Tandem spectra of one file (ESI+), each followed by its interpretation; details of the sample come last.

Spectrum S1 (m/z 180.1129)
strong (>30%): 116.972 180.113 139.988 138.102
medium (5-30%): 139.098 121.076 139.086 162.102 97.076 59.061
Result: Likely formula C9H13N3O ([M+H]+, ion C9H14N3O+). Eluted at 7.6 min.

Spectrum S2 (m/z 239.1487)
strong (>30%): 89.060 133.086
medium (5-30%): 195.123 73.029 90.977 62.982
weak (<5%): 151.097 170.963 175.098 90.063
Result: [M+H]+ of C10H22O6, probably pentaethylene glycol, OCCOCCOCCOCCOCCO. Likely class: Organooxygen compounds. Eluted at 7.6 min.
Fragment ions: 73.029 C3H5O2+; 89.060 C4H9O2+ (*CCOCCO); 133.086 C6H13O3+ (*CCOCCOCCO); 151.097 C6H15O4+ (*OCCOCCOCCO); 175.098 C8H15O4+ loss of C2H8O2; 195.123 C8H19O5+ loss of C2H4O
Ranked candidates for C10H22O6 [M+H]+: pentaethylene glycol, OCCOCCOCCOCCOCCO: 0.85; not listed: 0.15

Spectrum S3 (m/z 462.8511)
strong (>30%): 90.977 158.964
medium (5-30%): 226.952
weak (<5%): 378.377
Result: Probably not a sample metabolite as such: salt cluster ion, C4H8O10Cl2Na6K+. Eluted at 7.6 min.

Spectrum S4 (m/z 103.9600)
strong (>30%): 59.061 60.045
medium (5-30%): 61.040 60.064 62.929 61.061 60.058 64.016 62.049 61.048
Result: Formula: undetermined. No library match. Eluted at 7.6 min.

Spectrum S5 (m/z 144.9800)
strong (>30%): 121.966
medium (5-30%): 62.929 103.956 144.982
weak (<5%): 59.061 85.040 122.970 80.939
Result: Reads as inorganic or metal-containing ion. A better scan would help confirm this. Eluted at 7.6 min.

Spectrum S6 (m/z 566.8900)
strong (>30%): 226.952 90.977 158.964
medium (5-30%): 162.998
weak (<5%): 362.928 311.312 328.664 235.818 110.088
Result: Reads as inorganic or metal-containing ion. Eluted at 7.7 min.

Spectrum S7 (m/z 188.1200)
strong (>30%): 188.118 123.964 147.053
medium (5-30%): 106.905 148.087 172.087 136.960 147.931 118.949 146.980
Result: Small ions: 148.087 C8H10N3+. Formula: undetermined. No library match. Eluted at 7.7 min.

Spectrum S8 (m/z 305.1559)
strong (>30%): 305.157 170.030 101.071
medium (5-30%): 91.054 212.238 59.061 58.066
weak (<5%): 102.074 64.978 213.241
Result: Ion formula probably C12H26NaO7+. This ion alone may not settle the call. Eluted at 7.7 min.

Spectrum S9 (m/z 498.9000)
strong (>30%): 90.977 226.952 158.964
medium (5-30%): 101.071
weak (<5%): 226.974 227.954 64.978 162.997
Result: Probably not a sample metabolite as such: salt cluster ion, C7H3O10F6Na6+. Eluted at 7.7 min.

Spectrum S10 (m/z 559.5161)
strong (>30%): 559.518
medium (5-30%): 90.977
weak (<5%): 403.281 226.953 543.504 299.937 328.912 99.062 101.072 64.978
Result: Ion formula C34H68N2NaO2+; adduct and structure open. This ion alone may not settle the call. Eluted at 7.7 min.

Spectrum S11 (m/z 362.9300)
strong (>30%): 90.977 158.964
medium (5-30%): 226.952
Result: Probably not a sample metabolite as such: salt cluster ion, C2H9O10SNa6+. Eluted at 7.7 min.

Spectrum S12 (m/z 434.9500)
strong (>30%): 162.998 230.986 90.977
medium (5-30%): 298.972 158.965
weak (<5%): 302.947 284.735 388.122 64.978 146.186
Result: Reads as inorganic or metal-containing ion. Eluted at 7.7 min.

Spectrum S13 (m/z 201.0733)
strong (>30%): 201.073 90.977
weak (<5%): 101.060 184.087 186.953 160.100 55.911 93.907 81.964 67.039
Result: Ion formula probably C7H14NaO5+. A better scan would help confirm this. Eluted at 7.7 min.

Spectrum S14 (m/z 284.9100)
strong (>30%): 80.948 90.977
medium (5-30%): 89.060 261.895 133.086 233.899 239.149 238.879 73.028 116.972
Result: Reads as inorganic or metal-containing ion. Eluted at 7.7 min.

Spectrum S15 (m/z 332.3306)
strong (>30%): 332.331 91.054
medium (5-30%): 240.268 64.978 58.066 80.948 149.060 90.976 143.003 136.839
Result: Tentative formulas, best first: C23H42N+, score 0.62. Assuming C23H42N+: fragment formulas: 240.268 C16H34N+, 91.054 C7H7+, 58.066 C3H8N+. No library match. Eluted at 7.7 min.

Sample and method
MS platform: Q Exactive
Method: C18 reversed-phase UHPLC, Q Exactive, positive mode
Run type: blank
Data set: EMP 500 Metabolomics
Keywords: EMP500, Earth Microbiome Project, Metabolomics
